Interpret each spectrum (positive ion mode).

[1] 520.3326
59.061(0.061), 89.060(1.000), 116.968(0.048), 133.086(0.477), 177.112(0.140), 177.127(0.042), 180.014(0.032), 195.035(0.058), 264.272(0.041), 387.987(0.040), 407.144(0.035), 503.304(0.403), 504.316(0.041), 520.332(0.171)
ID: Likely undecaethylene glycol, OCCOCCOCCOCCOCCOCCOCCOCCOCCOCCOCCO (C22H46O12, [M+NH4]+). Likely class: Organooxygen compounds. A better scan would help confirm this. Retention 152 s.
Assigned peaks: 89.060 C4H9O2+ from *CCOCCO; 133.086 C6H13O3+ from *CCOCCOCCO; 177.127 C12H17O+; 520.332 C22H50NO12+ (precursor)
Structure candidates for C22H46O12 [M+NH4]+, most likely first: undecaethylene glycol, OCCOCCOCCOCCOCCOCCOCCOCCOCCOCCOCCO 0.79; something else 0.21

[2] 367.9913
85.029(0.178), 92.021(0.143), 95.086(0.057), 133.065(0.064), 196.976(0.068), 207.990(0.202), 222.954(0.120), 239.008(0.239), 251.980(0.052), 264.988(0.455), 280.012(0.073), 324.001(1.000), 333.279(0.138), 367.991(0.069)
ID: Likely iron adduct ion: FeC9H14NO11+. Retention 154 s.

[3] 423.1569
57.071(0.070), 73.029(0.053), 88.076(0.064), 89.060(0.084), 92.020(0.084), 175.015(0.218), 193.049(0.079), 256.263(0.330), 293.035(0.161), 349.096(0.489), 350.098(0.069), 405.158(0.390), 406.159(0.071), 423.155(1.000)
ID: Small ions: 89.060 C4H9O2+, 88.076 C4H10NO+, 73.029 C3H5O2+. Retention 155 s.

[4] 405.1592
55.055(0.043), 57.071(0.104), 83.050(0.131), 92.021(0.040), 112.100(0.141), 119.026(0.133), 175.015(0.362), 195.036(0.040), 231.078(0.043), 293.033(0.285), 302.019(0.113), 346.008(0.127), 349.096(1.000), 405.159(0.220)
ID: Small ions: 83.050 C5H7O+, 57.071 C4H9+. Retention 155 s.

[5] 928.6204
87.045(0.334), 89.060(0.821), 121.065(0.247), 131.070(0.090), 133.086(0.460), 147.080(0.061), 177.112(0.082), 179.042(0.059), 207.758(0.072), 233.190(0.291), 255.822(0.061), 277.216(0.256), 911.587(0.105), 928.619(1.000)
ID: C46H90NO17+; most likely C46H86O17 as [M+NH4]+. No structure assigned. Retention 156 s.
Assigned peaks: 87.045 C4H7O2+; 89.060 C4H9O2+; 121.065 C8H9O+; 131.070 C6H11O3+; 133.086 C6H13O3+; 147.080 C10H11O+; 177.112 C8H17O4+; 233.190 C16H25O+; 277.216 C18H29O2+; 928.619 C46H90NO17+ (precursor)
Structure candidates for C46H86O17 [M+NH4]+, most likely first: CC(C)(C)CC(C)(C)c1ccc(OCCOCCOCCOCCOCCOCCOCCOCCOCCOCCOCCOCCOCCOCCOCCOCCO)cc1 0.32; CCCCCCCCc1ccc(OCCOCCOCCOCCOCCOCCOCCOCCOCCOCCOCCOCCOCCOCCOCCOCCO)cc1 0.14; something else 0.54

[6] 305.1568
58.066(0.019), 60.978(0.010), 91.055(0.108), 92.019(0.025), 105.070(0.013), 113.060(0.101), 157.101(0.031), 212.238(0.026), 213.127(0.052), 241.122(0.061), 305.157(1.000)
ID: Likely Hexaethylene glycol, OCCOCCOCCOCCOCCOCCO (C12H26O7, [M+Na]+). Likely class: Organooxygen compounds. Another ion of the same compound would help confirm this. Retention 157 s.
Assigned peaks: 91.055 C7H7+; 105.070 C8H9+; 113.060 C6H9O2+ (loss of C6H17NaO5); 157.101 C12H13+ (loss of H13NaO7); 305.157 C12H26NaO7+ (precursor)

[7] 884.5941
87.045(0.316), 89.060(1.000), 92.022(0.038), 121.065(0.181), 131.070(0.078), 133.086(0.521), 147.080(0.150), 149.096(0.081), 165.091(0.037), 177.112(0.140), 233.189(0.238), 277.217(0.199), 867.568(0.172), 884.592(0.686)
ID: Tentatively CC(C)(C)CC(C)(C)c1ccc(OCCOCCOCCOCCOCCOCCOCCOCCOCCOCCOCCOCCOCCOCCOCCO)cc1 (C44H82O16, [M+NH4]+). Retention 158 s.
Assigned peaks: 87.045 C4H7O2+; 89.060 C4H9O2+; 121.065 C8H9O+; 131.070 C6H11O3+; 133.086 C6H13O3+; 147.080 C10H11O+; 149.096 C10H13O+; 177.112 C8H17O4+; 277.217 C18H29O2+; 867.568 C44H83O16+ (loss of NH3); 884.592 C44H86NO16+ (precursor)
Structure candidates for C44H82O16 [M+NH4]+, most likely first: CC(C)(C)CC(C)(C)c1ccc(OCCOCCOCCOCCOCCOCCOCCOCCOCCOCCOCCOCCOCCOCCOCCO)cc1 0.56; something else 0.44

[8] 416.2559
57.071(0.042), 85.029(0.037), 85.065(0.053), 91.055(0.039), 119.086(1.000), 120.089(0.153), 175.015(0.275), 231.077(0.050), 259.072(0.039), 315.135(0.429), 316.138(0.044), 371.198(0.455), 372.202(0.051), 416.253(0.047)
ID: Small ions: 119.086 C9H11+, 85.065 C5H9O+. Retention 159 s.

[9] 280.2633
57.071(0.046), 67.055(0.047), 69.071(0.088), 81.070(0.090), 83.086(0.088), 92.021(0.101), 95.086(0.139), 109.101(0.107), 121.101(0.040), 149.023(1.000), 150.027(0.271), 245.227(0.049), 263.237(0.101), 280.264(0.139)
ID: Ion formula C18H34NO+; adduct and structure open. Some main peaks are unassigned, so the spectrum may be mixed. Retention 160 s.

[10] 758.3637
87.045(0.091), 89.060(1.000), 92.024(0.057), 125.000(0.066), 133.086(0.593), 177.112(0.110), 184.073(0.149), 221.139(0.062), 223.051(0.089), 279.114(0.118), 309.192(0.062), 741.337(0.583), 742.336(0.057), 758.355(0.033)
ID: Small ions: 133.086 C6H13O3+, 92.024 C4H2N3+, 89.060 C4H9O2+, 87.045 C4H7O2+. Retention 164 s.

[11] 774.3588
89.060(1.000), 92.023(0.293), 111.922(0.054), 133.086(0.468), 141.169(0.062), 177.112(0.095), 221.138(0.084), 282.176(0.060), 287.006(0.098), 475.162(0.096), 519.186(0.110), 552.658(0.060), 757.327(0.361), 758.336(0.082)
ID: Small ions: 133.086 C6H13O3+, 89.060 C4H9O2+. Retention 165 s.

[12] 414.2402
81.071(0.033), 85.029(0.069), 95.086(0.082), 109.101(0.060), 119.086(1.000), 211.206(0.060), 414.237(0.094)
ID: Small ions: 119.086 C9H11+, 109.101 C8H13+, 95.086 C7H11+, 85.029 C4H5O2+. Retention 165 s.

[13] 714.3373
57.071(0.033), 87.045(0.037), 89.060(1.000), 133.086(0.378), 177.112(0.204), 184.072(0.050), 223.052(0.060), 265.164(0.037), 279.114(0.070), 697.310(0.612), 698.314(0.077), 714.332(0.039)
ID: Small ions: 133.086 C6H13O3+, 89.060 C4H9O2+. Retention 166 s.

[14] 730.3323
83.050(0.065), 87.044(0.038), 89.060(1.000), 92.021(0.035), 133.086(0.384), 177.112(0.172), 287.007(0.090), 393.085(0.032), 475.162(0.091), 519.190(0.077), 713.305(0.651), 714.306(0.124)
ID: Small ions: 89.060 C4H9O2+, 83.050 C5H7O+. Tentative formulas, best first: C38H49N3NaO10+, score 0.09. Retention 166 s.

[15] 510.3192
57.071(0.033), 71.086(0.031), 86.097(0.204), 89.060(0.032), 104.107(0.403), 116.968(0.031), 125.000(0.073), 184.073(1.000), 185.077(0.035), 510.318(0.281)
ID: Tentatively the lipid LPC 16:1;O (C24H48NO8P, [M+H]+). Retention 168 s.
Assigned peaks: 86.097 C5H12N+; 104.107 C5H14NO+; 125.000 C2H6O4P+; 184.073 C5H15NO4P+; 510.318 C24H49NO8P+ (precursor)

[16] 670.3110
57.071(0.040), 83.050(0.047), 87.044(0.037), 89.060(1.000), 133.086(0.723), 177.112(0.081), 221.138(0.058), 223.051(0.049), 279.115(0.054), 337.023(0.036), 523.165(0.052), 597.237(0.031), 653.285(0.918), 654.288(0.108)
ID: Precursor loses NH3 to 653.285. Small ions: 133.086 C6H13O3+, 89.060 C4H9O2+. Retention 169 s.

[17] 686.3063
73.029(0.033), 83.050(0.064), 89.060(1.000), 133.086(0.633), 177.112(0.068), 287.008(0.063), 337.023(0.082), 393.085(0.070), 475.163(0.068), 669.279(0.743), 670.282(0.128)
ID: Small ions: 133.086 C6H13O3+, 89.060 C4H9O2+, 83.050 C5H7O+. Tentative formulas, best first: C36H45N3NaO9+, score 0.09. Retention 169 s.

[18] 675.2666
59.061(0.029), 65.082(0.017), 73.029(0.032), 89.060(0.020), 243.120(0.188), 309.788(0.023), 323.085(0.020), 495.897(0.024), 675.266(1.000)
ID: Small ions: 89.060 C4H9O2+, 73.029 C3H5O2+. Retention 169 s.

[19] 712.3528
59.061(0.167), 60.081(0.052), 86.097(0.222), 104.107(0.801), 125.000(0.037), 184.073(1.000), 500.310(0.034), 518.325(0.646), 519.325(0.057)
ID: Small ions: 104.107 C5H14NO+, 86.097 C5H12N+. Retention 170 s.

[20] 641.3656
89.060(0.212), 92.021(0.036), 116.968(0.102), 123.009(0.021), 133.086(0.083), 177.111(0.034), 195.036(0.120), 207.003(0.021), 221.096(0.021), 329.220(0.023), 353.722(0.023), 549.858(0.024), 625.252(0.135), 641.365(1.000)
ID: Ion formula C32H58KO10+; adduct and structure open. Another ion of the same compound would help confirm this. Retention 171 s.

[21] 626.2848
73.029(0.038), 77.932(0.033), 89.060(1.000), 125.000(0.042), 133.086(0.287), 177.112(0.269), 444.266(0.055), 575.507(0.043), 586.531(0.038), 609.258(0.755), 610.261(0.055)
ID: Small ions: 133.086 C6H13O3+, 89.060 C4H9O2+. Retention 172 s.

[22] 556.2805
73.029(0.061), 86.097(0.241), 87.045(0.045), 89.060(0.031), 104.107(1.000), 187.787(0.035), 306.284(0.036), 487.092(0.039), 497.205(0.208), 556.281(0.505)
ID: Likely the lipid LPC 18:3 (C26H48NO7P, [M+K]+). Retention 173 s.
Assigned peaks: 73.029 C3H5O2+; 86.097 C5H12N+; 87.045 C4H7O2+; 104.107 C5H14NO+; 556.281 C26H48KNO7P+ (precursor)

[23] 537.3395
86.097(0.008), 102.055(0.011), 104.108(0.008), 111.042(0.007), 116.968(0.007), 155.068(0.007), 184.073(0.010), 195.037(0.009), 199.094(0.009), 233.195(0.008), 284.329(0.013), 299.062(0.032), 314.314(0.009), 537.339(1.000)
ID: Small ions: 104.108 C5H14NO+, 102.055 C4H8NO2+, 86.097 C5H12N+. Retention 176 s.

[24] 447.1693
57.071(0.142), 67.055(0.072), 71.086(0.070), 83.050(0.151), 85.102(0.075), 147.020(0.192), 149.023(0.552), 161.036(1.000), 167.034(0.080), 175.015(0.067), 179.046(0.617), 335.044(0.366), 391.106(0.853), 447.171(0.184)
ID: Ion formula probably C20H33O7P2+. Another ion of the same compound would help confirm this. Retention 177 s.
Assigned peaks: 57.071 C4H9+; 67.055 C5H7+; 71.086 C5H11+; 83.050 C5H7O+; 85.102 C6H13+; 147.020 C5H8O3P+; 149.023 C8H5O3+; 161.036 C6H10O3P+; 167.034 C8H7O4+; 175.015 C6H8O4P+; 179.046 C6H12O4P+; 447.171 C20H33O7P2+ (precursor)

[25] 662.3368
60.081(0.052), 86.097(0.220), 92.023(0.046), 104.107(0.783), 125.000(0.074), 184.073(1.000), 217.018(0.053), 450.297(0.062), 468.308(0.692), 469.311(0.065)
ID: Small ions: 104.107 C5H14NO+, 86.097 C5H12N+, 60.081 C3H10N+. Retention 178 s.

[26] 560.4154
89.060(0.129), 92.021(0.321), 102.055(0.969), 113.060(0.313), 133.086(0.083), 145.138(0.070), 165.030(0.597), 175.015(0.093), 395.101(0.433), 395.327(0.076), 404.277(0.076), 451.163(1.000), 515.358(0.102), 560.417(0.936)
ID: Precursor loses C2H7N to 515.358. Small ions: 133.086 C6H13O3+, 113.060 C6H9O2+, 102.055 C4H8NO2+, 89.060 C4H9O2+. Retention 178 s.

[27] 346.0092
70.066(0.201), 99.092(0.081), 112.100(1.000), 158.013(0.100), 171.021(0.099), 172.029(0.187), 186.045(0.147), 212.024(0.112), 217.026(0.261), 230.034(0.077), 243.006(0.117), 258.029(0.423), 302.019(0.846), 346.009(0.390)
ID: Precursor loses CO2 to 302.019. Small ions: 99.092 C5H11N2+, 70.066 C4H8N+. Retention 179 s.

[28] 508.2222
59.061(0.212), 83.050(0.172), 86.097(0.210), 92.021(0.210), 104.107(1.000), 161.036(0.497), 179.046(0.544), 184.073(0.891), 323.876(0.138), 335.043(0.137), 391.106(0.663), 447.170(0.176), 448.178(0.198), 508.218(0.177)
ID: Small ions: 104.107 C5H14NO+, 86.097 C5H12N+, 83.050 C5H7O+. Retention 179 s.

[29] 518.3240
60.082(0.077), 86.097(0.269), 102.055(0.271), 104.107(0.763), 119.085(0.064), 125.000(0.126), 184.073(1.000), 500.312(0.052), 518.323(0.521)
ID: C26H49NO7P+; most likely C26H48NO7P as [M+H]+. No structure assigned. Likely class: Glycerophospholipids. Retention 180 s.
Assigned peaks: 60.082 C3H10N+; 86.097 C5H12N+; 102.055 C4H8NO2+; 104.107 C5H14NO+; 119.085 C9H11+; 125.000 C2H6O4P+; 184.073 C5H15NO4P+; 518.323 C26H49NO7P+ (precursor)

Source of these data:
MS platform: Q-Exactive MS
Study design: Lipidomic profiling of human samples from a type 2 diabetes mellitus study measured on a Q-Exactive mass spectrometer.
This injection: run type: pooled QC
Study: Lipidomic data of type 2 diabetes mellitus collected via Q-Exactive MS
Tags: metabolomics
Repository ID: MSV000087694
